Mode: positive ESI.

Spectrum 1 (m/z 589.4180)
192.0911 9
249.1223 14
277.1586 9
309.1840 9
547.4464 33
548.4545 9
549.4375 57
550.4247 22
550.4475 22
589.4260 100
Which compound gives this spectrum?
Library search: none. No formula scored well. RT 466 s.

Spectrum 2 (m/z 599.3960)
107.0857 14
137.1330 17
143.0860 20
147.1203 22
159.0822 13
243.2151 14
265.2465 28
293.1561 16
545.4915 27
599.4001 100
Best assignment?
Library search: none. No formula scored well. Fragments with one fitting formula: 143.0860 C11H11+, 137.1330 C10H17+, 107.0857 C8H11+. RT 470 s.

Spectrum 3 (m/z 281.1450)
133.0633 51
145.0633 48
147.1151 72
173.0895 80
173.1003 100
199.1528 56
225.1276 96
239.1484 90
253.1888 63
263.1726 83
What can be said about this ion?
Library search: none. No formula scored well. RT 474 s.

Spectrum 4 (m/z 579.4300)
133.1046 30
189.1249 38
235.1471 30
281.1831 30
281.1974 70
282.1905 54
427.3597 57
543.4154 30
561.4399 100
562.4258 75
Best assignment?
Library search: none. No formula scored well. RT 474 s.

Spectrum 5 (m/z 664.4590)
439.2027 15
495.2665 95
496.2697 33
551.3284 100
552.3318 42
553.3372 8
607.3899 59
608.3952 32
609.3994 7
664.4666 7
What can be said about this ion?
[M+H]+ of C42H63O4P, probably Tris(2,4-di-tert-butylphenyl)phosphate, CC(C)(C)c1ccc(OP(=O)(Oc2ccc(C(C)(C)C)cc2C(C)(C)C)Oc2ccc(C(C)(C)C)cc2C(C)(C)C)c(C(C)(C)C)c1. Likely class: Organic phosphoric acids and derivatives. What was isolated is the M+1 isotope of that ion. RT 482 s.

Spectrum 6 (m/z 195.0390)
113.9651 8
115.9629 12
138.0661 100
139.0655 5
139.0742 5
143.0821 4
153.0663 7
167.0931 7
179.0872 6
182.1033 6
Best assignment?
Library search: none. No formula scored well. RT 485 s.

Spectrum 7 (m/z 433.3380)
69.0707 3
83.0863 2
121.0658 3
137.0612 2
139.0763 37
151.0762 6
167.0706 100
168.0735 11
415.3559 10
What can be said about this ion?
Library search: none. No formula scored well. Fragments with one fitting formula: 151.0762 C9H11O2+, 139.0763 C8H11O2+. RT 489 s.

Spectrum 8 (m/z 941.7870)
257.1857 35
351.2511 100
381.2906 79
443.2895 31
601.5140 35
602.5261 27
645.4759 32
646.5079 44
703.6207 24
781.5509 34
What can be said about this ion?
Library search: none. No formula scored well. RT 495 s.

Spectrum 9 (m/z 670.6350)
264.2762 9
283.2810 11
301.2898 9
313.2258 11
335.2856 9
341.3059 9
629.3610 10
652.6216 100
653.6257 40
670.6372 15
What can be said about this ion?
Ion formula probably C41H84NO5+. RT 495 s.

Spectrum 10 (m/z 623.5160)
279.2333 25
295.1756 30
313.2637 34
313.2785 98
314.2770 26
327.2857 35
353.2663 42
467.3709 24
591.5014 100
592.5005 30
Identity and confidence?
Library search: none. No formula scored well. RT 496 s.

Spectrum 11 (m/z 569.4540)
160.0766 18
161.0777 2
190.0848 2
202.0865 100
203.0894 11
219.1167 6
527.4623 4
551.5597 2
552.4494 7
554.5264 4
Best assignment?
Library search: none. Tentative formulas, best first: C32H61N2O6+ 0.28. RT 498 s.

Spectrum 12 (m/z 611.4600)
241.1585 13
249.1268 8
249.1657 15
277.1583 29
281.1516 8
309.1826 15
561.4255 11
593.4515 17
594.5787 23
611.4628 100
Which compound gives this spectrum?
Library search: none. No formula scored well. RT 503 s.

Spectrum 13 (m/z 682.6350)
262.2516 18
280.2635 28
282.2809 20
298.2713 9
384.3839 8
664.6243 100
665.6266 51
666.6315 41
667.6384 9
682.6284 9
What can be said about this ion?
A weak lead: Cer 42:1;O4, C42H83NO5, [M+H]+. A better scan would help confirm this. RT 503 s.
Assigned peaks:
682.6284 C42H84NO5+ precursor
664.6243 C42H82NO4+ (loss of H2O)
384.3839 C24H50NO2+
282.2809 C18H36NO+
280.2635 C18H34NO+

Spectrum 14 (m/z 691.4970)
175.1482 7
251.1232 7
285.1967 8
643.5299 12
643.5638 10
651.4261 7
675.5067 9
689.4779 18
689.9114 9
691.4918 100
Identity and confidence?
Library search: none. No formula scored well. RT 505 s.

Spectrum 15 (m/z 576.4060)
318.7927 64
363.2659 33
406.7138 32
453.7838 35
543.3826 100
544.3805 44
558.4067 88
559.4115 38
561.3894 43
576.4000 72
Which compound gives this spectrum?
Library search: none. No formula scored well. Losses from the precursor: CH4O to 544.3805. RT 511 s.

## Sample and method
Organism or sample type: Lecanicillium psalliotae
Instrument: Xevo TQ MS
Strain: H35
Medium: coffee
Dataset: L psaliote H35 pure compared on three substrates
